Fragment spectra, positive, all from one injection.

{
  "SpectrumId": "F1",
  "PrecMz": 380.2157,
  "data": [[84.0828,163],[86.0961,383,"C5H12N+"],[101.0707,189,"C4H9N2O+"],[107.0482,114,"C7H7O+"],[110.0724,466],[116.0705,96,"C5H10NO2+"],[120.0803,834,"C8H10N+"],[121.0849,89],[125.0680,121],[126.0200,218],[129.1033,106,"C6H13N2O+"],[130.0867,92,"C6H12NO2+"],[136.0739,170,"C8H10NO+"],[143.1170,98,"C7H15N2O+"],[145.1015,97,"C11H13+"],[146.0576,91,"C9H8NO+"],[147.1119,157,"C6H15N2O2+"],[155.1150,103],[156.0776,116],[159.0886,160],[166.0844,133,"C9H12NO2+"],[173.1274,117,"C8H17N2O2+"],[187.1431,999,"C9H19N2O2+"],[188.1472,170],[200.1324,90],[221.1233,213],[223.1512,101],[327.0850,90]]
}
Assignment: Best ion formula, uncertain: C19H30N3O5+. It comes off at 3.5 min.
Possible structures for C19H29N3O5 [M+H]+ (probability): 0.23 Thr-Leu-Phe, CC(C)CC(NC(=O)C(N)C(C)O)C(=O)NC(Cc1ccccc1)C(=O)O; 0.07 Leu-Thr-Phe, CC(C)CC(N)C(=O)NC(C(=O)NC(Cc1ccccc1)C(=O)O)C(C)O; 0.04 Thr-Ile-Phe, CCC(C)C(NC(=O)C(N)C(C)O)C(=O)NC(Cc1ccccc1)C(=O)O; 0.66 something else

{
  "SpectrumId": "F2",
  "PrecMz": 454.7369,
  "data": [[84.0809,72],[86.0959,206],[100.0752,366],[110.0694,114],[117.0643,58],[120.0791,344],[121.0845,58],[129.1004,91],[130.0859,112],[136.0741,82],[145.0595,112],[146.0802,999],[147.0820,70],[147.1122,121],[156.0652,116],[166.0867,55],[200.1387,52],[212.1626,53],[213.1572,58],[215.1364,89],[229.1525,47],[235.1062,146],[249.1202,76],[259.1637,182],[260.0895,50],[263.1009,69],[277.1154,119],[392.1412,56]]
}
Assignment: Low-mass fragments fit 146.0802 C6H12NO3+, 86.0959 C5H12N+, 84.0809 C5H10N+. It comes off at 3.5 min.

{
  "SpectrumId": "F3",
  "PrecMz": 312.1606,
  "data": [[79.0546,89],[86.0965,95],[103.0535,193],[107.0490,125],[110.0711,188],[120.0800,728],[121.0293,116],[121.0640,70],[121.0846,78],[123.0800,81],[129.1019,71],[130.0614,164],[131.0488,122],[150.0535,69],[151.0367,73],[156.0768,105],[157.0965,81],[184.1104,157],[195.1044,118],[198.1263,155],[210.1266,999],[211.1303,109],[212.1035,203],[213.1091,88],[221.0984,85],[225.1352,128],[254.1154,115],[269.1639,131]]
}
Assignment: Candidate ion formulas, none certain: C16H26NO3S+ (score 0.56, explains 88%); C19H22NO3+ (score 0.24, explains 92%). If right, neutral C16H25NO3S, [M+H]+. Assuming C16H26NO3S+: fragments: 221.0984 C13H17OS+, 212.1035 C14H14NO+, 210.1266 C15H16N+, 198.1263 C14H16N+, 195.1044 C8H19O3S+, 184.1104 C13H14N+, 151.0367 C8H7O3+, 150.0535 C8H8NO2+, 131.0488 C9H7O+, 123.0800 C8H11O+, 121.0640 C8H9O+, 120.0800 C8H10N+, 107.0490 C7H7O+, 103.0535 C8H7+, 86.0965 C5H12N+, 79.0546 C6H7+. It comes off at 3.5 min.

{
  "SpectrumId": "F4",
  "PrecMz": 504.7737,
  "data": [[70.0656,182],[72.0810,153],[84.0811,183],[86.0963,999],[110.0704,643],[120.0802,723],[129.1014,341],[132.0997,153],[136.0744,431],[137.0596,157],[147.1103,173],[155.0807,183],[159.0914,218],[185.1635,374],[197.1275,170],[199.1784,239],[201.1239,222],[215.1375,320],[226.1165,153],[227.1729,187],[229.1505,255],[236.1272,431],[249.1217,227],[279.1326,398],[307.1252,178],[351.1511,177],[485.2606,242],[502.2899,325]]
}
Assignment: Low-mass fragments fit 147.1103 C6H15N2O2+, 86.0963 C5H12N+, 84.0811 C5H10N+, 72.0810 C4H10N+, 70.0656 C4H8N+. It comes off at 3.5 min.

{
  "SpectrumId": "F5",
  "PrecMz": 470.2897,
  "data": [[70.0654,177,"C4H8N+"],[86.0967,813,"C5H12N+"],[98.0598,178,"C5H8NO+"],[110.0691,238,"C5H8N3+"],[116.0699,295,"C5H10NO2+"],[120.0797,420,"C8H10N+"],[136.0731,289],[147.1110,195,"C6H15N2O2+"],[155.1167,330,"C8H15N2O+"],[157.1060,480,"C6H13N4O+"],[166.0845,267,"C9H12NO2+"],[169.1325,411,"C9H17N2O+"],[173.1278,237,"C8H17N2O2+"],[183.1120,243,"C9H15N2O2+"],[196.1434,471,"C10H18N3O+"],[197.1261,960],[201.1215,322,"C9H17N2O3+"],[203.1189,310,"C12H15N2O+"],[214.1520,999,"C10H20N3O2+"],[215.1378,383,"C10H19N2O3+"],[224.1377,265,"C11H18N3O2+"],[229.1524,530,"C11H21N2O3+"],[242.1465,456],[243.1312,454],[255.0997,646,"C16H15O3+"],[297.1093,432,"C13H17N2O6+"],[315.1220,252],[355.2313,252,"C17H31N4O4+"]]
}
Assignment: Ion C22H40N5O6+, likely [M+H]+ of C22H39N5O6; structure open. A better scan would help confirm this. It comes off at 3.5 min.

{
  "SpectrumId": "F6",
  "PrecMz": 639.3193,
  "data": [[116.0696,354,"C5H10NO2+"],[120.0797,262,"C8H10N+"],[187.1424,148,"C9H19N2O2+"],[200.0901,150,"C9H14NO4+"],[218.1006,272,"C9H16NO5+"],[221.1265,121,"C12H17N2O2+"],[236.1111,199,"C9H18NO6+"],[249.1214,121,"C13H17N2O3+"],[251.1370,269,"C13H19N2O3+"],[263.1368,999],[264.1401,167],[265.1525,495],[269.1477,180,"C13H21N2O4+"],[279.1318,361],[293.1472,389],[295.1631,806],[296.1662,149],[297.1423,177],[313.1736,656],[314.1767,128],[323.1577,554],[331.1842,469],[341.1685,329],[359.1787,193],[440.2150,254],[470.2252,264],[555.2767,130],[585.2870,136,"C30H41N4O8+ (3 H2O lost)"]]
}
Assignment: Best ion formula, uncertain: C30H47N4O11+. It comes off at 3.5 min.
Possible structures for C30H46N4O11 [M+H]+ (probability): 0.14 CC(C)CC(NC(=O)C(NCC(=O)C(O)C(O)C(O)CO)C(C)O)C(=O)NC(Cc1ccccc1)C(=O)N1CCCC1C(=O)O (in silico); 0.86 something else

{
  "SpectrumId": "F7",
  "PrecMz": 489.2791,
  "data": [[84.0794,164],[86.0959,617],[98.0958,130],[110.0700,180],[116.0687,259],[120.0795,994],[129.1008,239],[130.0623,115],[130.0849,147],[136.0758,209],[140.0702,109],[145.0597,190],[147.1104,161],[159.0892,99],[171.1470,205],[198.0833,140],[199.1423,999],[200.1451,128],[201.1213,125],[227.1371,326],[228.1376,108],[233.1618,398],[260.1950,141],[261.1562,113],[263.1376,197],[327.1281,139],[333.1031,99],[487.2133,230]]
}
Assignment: Low-mass fragments fit 147.1104 C6H15N2O2+, 116.0687 C5H10NO2+, 98.0958 C6H12N+, 86.0959 C5H12N+, 84.0794 C5H10N+. It comes off at 3.5 min.

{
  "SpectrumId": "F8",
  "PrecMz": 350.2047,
  "data": [[84.0445,68,"C4H6NO+"],[84.0783,97],[86.0957,284,"C5H12N+"],[105.0693,81,"C8H9+"],[110.0692,185,"C5H8N3+"],[116.0683,82,"C5H10NO2+"],[120.0802,999,"C8H10N+"],[121.0981,79,"C4H13N2O2+"],[123.0432,157,"C7H7O2+"],[124.0757,72,"C7H10NO+"],[130.0509,91,"C5H8NO3+"],[132.0992,79],[136.0609,82,"C4H10NO4+"],[138.0610,76],[149.0587,145,"C9H9O2+"],[150.0628,132],[155.0825,95,"C7H11N2O2+"],[157.1313,86,"C8H17N2O+"],[159.1137,67,"C7H15N2O2+"],[162.0507,94,"C4H8N3O4+"],[166.0843,91,"C9H12NO2+"],[180.0986,102,"C5H14N3O4+"],[191.1155,95,"C11H15N2O+"],[200.0996,70,"C8H14N3O3+"],[206.1154,68,"C12H16NO2+"],[229.1489,72],[236.1195,66,"C15H14N3+"],[348.2080,82]]
}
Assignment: Ion C18H28N3O4+, likely [M+H]+ of C18H27N3O4; structure open. Class: Polypeptides. It comes off at 3.5 min.
Possible structures for C18H27N3O4 [M+H]+ (probability): 0.10 Ala-Phe-Leu, CC(C)CC(NC(=O)C(Cc1ccccc1)NC(=O)C(C)N)C(=O)O; 0.06 Leu-Ala-Phe, CC(C)CC(N)C(=O)NC(C)C(=O)NC(Cc1ccccc1)C(=O)O; 0.04 Ala-Phe-Ile, CCC(C)C(NC(=O)C(Cc1ccccc1)NC(=O)C(C)N)C(=O)O; 0.80 something else

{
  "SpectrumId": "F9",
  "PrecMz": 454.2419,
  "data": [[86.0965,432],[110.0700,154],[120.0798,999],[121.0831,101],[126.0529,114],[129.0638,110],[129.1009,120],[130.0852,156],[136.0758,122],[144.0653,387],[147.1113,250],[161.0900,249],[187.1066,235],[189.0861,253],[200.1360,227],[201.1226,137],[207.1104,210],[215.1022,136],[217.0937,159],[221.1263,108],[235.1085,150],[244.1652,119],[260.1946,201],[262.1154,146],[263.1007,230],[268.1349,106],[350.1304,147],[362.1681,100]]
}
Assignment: Low-mass fragments fit 86.0965 C5H12N+. It comes off at 3.6 min.

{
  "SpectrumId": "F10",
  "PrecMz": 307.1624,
  "data": [[107.0475,90,"C7H7O+"],[107.0855,85,"C8H11+"],[119.0837,60,"C9H11+"],[120.0793,101,"C8H10N+"],[121.1010,61,"C9H13+"],[123.0799,80,"C8H11O+"],[124.0745,383,"C7H10NO+"],[133.0274,643,"C8H5O2+"],[133.0994,81,"C10H13+"],[136.0752,467,"C8H10NO+"],[138.0893,280,"C8H12NO+"],[139.0386,97,"C7H7O3+"],[145.1000,67,"C11H13+"],[151.0361,130],[153.0172,999,"C7H5O4+"],[154.0175,61],[161.0231,150,"C9H5O3+"],[162.0538,343,"C9H8NO2+"],[164.0683,551,"C9H10NO2+"],[166.0862,147,"C9H12NO2+"],[175.0389,107,"C10H7O3+"],[179.0320,692,"C9H7O4+"],[180.1003,89,"C10H14NO2+"],[181.1013,77,"C14H13+"],[203.0314,99],[219.0797,105],[247.0729,467],[305.0612,98]]
}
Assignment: Composition C16H23N2O4+; not identified further. A better scan would help confirm this. It comes off at 3.6 min.

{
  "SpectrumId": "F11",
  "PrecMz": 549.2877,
  "data": [[86.0956,64,"C5H12N+"],[100.0748,141,"C5H10NO+"],[116.0694,317,"C5H10NO2+"],[117.0735,30],[120.0795,300,"C8H10N+"],[144.1008,63,"C7H14NO2+"],[146.0795,999,"C6H12NO3+"],[147.0824,77],[213.1585,45,"C11H21N2O2+"],[239.1737,307,"C13H23N2O2+"],[240.1765,48],[241.1523,51],[257.1839,47,"C13H25N2O3+"],[259.1628,723,"C12H23N2O4+"],[260.1661,123],[263.1364,523],[264.1394,85],[267.1677,136],[287.1572,357],[288.1602,59],[414.2346,30],[434.2251,43,"C22H32N3O6+"]]
}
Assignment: Best ion formula, uncertain: C27H41N4O8+. It comes off at 3.6 min.

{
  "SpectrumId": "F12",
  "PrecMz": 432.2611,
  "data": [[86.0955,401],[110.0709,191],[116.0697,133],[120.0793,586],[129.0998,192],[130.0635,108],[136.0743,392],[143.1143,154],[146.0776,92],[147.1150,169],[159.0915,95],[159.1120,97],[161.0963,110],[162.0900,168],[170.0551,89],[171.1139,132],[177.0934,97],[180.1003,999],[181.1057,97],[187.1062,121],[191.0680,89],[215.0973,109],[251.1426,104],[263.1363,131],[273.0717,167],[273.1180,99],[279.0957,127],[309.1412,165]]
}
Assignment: Low-mass fragments fit 116.0697 C5H10NO2+, 86.0955 C5H12N+. It comes off at 3.6 min.

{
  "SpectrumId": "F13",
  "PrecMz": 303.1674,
  "data": [[84.0804,60,"C5H10N+"],[107.0496,58,"C7H7O+"],[107.0857,60,"C8H11+"],[110.0698,36],[120.0798,110,"C8H10N+"],[121.0624,60,"C8H9O+"],[121.0978,62,"C4H13N2O2+"],[124.0747,322,"C7H10NO+"],[131.0847,49,"C10H11+"],[133.0640,59,"C9H9O+"],[136.0761,56,"C8H10NO+"],[138.0913,169,"C8H12NO+"],[145.0977,75,"C6H13N2O2+"],[147.0803,33],[151.0378,33],[153.0177,79],[155.0846,56,"C12H11+"],[163.0458,48],[163.1096,54,"C11H15O+"],[173.0949,101,"C12H13O+"],[174.0919,40],[179.0347,38],[180.1001,999,"C10H14NO2+"],[181.1043,137],[229.0854,151,"C14H13O3+ (C3H10N2 lost)"],[257.0737,51],[257.1273,39],[285.0719,37]]
}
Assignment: Ion C17H23N2O3+, likely [M+H]+ of C17H22N2O3; structure open. A better scan would help confirm this. It comes off at 3.7 min.

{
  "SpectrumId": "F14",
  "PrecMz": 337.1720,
  "data": [[124.0743,102,"C7H10NO+"],[136.0742,346,"C8H10NO+"],[137.0770,38],[149.0949,41,"C10H13O+"],[164.0691,999,"C9H10NO2+"],[165.0740,82],[182.0792,135,"C9H12NO3+"]]
}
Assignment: Best ion formula, uncertain: C17H25N2O5+. It comes off at 3.7 min.

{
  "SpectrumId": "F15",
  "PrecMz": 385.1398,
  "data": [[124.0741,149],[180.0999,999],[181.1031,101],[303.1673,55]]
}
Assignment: Candidate ion formulas, none certain: C17H25N2O6S+ (score 0.16, explains 93%). It comes off at 3.7 min.

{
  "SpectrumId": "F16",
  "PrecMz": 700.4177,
  "data": [[86.0959,153,"C5H12N+"],[169.1318,894,"C9H17N2O+"],[180.1005,383,"C10H14NO2+"],[185.0908,240,"C8H13N2O3+"],[185.1259,270],[187.1427,314,"C9H19N2O2+"],[197.1258,687],[215.1371,204,"C10H19N2O3+"],[233.1482,300],[254.1461,133],[266.1482,171,"C13H20N3O3+"],[280.1631,134],[284.1589,261],[285.1573,140],[298.1732,335],[303.1661,633],[304.1719,132],[325.1491,149],[367.1955,130],[385.2053,133],[411.2513,166],[429.2665,999],[430.2691,202],[468.2767,181],[469.2793,157],[516.2989,359],[595.8008,255],[700.4157,394,"C32H58N7O10+ (precursor)"]]
}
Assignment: Best ion formula, uncertain: C32H58N7O10+. It comes off at 3.7 min.

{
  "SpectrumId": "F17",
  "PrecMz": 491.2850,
  "data": [[72.0810,199,"C4H10N+"],[86.0956,511,"C5H12N+"],[110.0698,765,"C5H8N3+"],[120.0788,558,"C8H10N+"],[129.1012,122,"C6H13N2O+"],[136.0749,130,"C8H10NO+"],[143.1158,426,"C7H15N2O+"],[156.0744,109,"C6H10N3O2+"],[159.0894,109,"C10H11N2+"],[162.0550,182,"C9H8NO2+"],[171.1102,316,"C8H15N2O2+"],[180.0998,139],[186.1193,108],[187.1062,207,"C8H15N2O3+"],[187.1412,490,"C9H19N2O2+"],[197.1268,243,"C10H17N2O2+"],[200.1362,108,"C9H18N3O2+"],[201.1229,120,"C9H17N2O3+"],[214.0957,122,"C12H12N3O+"],[215.1367,177,"C10H19N2O3+"],[216.0956,273,"C8H14N3O4+"],[223.1520,137],[251.1477,193],[269.1581,606,"C12H21N4O3+"],[270.1634,121],[272.1609,103],[285.0960,999],[286.0997,178]]
}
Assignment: Best ion formula, uncertain: C25H39N4O6+. The call may need more than this one scan. It comes off at 3.7 min.

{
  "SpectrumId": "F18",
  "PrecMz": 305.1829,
  "data": [[79.0548,49,"C6H7+"],[91.0531,36],[119.0883,38],[120.0797,82,"C8H10N+"],[121.0879,54],[124.0741,170,"C7H10NO+"],[126.0888,46],[136.0753,72,"C8H10NO+"],[138.0892,141,"C8H12NO+"],[144.1345,88],[147.0805,30],[147.1160,32],[162.0899,73,"C10H12NO+"],[180.0996,999,"C10H14NO2+"],[181.1026,79]]
}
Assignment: Best ion formula, uncertain: C17H25N2O3+. A better scan would help confirm this. It comes off at 3.7 min.

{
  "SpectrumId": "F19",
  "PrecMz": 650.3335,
  "data": [[86.0954,207,"C5H12N+"],[100.0745,200,"C5H10NO+"],[102.0535,113,"C4H8NO2+"],[116.0697,171,"C5H10NO2+"],[120.0797,290,"C8H10N+"],[136.0734,110],[173.0910,193,"C7H13N2O3+"],[180.1006,96,"C10H14NO2+"],[201.0845,132],[201.1211,100],[213.1574,228,"C11H21N2O2+"],[215.1360,159],[229.1157,232],[241.1518,107],[247.1261,999,"C10H19N2O5+"],[248.1302,118],[250.1249,265,"C10H20NO6+"],[260.1952,101,"C12H26N3O3+"],[263.1369,349,"C14H19N2O3+"],[274.1367,180],[316.1812,116],[342.1994,152],[360.2100,559],[361.2107,109],[363.2075,115],[370.1964,102],[388.2054,330],[535.2667,133,"C27H39N2O9+"]]
}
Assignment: Ion C31H48N5O10+, likely [M+H]+ of C31H47N5O10; structure open. It comes off at 3.8 min.

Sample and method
Organism or sample type: Mus musculus
Acquired on: maXis
Preparation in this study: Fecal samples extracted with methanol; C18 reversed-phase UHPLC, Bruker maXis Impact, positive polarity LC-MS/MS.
Extract: methanol
Material: feces
Method: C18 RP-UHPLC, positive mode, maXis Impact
Project: SEED Mouse Fecal
Keywords: mouse, fecal, SEED
Repository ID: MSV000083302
